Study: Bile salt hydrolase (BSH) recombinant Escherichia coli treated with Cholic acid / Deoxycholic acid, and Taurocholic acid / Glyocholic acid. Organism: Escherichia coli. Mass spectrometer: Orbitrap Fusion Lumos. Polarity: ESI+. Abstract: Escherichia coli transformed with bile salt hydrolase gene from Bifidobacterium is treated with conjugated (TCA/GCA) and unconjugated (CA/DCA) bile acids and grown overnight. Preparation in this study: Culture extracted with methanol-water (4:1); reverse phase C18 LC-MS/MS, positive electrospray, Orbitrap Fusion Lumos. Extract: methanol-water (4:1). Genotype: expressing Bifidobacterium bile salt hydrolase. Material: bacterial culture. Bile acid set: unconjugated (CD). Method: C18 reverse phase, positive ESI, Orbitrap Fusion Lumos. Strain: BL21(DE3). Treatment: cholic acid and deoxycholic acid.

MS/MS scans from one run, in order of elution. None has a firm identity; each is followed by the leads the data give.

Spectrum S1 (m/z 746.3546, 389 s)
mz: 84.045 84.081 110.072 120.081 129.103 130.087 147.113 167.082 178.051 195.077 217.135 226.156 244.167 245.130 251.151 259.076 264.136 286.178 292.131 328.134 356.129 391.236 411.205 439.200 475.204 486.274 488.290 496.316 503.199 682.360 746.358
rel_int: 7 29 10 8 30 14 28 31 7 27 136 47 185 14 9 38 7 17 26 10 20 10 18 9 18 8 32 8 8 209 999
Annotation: C35H52N7O9S+; most likely C35H51N7O9S as [M+H]+. No structure assigned. Class: Polypeptides. Estimated probability 0.93.
Assigned peaks: m/z 84.081 C5H10N+; m/z 110.072 C5H8N3+; m/z 129.103 C6H13N2O+; m/z 130.087 C6H12NO2+; m/z 147.113 C6H15N2O2+; m/z 167.082 C8H11N2O2+; m/z 286.178 C14H20N7+; m/z 292.131 C15H14N7+; m/z 356.129 C16H18N7OS+; m/z 475.204 C28H31N2O3S+; m/z 746.358 C35H52N7O9S+ precursor

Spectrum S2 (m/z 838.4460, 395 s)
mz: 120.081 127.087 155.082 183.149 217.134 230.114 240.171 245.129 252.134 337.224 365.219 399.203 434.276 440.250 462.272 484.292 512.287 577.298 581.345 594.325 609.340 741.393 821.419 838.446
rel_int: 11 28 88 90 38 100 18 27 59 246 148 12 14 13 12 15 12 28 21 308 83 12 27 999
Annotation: [M+H]+ of C41H59N9O10; a weak lead is CCC(C)C(NC(=O)C1CCCN1C(=O)CNC(=O)C1CCCN1C(=O)C(Cc1ccccc1)NC(=O)C1CCCN1)C(=O)N1CCCC1C(=O)NC(CC(N)=O)C(=O)O or something close to it. Estimated probability 0.50.
Structure candidates for C41H59N9O10 [M+H]+, most likely first: 0.50 CCC(C)C(NC(=O)C1CCCN1C(=O)CNC(=O)C1CCCN1C(=O)C(Cc1ccccc1)NC(=O)C1CCCN1)C(=O)N1CCCC1C(=O)NC(CC(N)=O)C(=O)O; 0.05 CC(C)CC(NC(=O)C1CCCN1C(=O)CNC(=O)C1CCCN1C(=O)C(Cc1ccccc1)NC(=O)C1CCCN1)C(=O)N1CCCC1C(=O)NC(CC(N)=O)C(=O)O (in silico); 0.45 other
Assigned peaks: m/z 127.087 C6H11N2O+; m/z 155.082 C7H11N2O2+; m/z 183.149 C10H19N2O+; m/z 217.134 C13H17N2O+; m/z 230.114 C9H16N3O4+; m/z 240.171 C12H22N3O2+; m/z 245.129 C14H17N2O2+; m/z 252.134 C12H18N3O3+; m/z 337.224 C17H29N4O3+; m/z 577.298 C27H41N6O8+; m/z 581.345 C31H45N6O5+; m/z 594.325 C27H44N7O8+; m/z 609.340 C32H45N6O6+; m/z 821.419 C41H57N8O10+ (loss of NH3); m/z 838.446 C41H60N9O10+ precursor

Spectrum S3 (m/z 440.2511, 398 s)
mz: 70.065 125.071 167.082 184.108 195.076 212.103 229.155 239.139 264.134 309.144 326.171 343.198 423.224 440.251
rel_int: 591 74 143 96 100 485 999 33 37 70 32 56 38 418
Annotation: Ion formula probably C20H34N5O6+. This spectrum alone may not be enough to confirm it. Estimated probability 0.63.
Structure candidates for C20H33N5O6 [M+H]+, most likely first: 0.08 CC(C)C(NC(=O)C1CCCN1)C(=O)N1CCCC1C(=O)NC(CCC(N)=O)C(=O)O (in silico); 0.03 CC(C)C(N)C(=O)N1CCCC1C(=O)N1CCCC1C(=O)NC(CCC(N)=O)C(=O)O (in silico); 0.89 other
Assigned peaks: m/z 70.065 C4H8N+; m/z 125.071 C6H9N2O+; m/z 167.082 C8H11N2O2+; m/z 184.108 C8H14N3O2+; m/z 195.076 C9H11N2O3+; m/z 212.103 C9H14N3O3+; m/z 229.155 C11H21N2O3+; m/z 309.144 C15H21N2O5+; m/z 343.198 C15H27N4O5+ (loss of C5H7NO); m/z 440.251 C20H34N5O6+ precursor
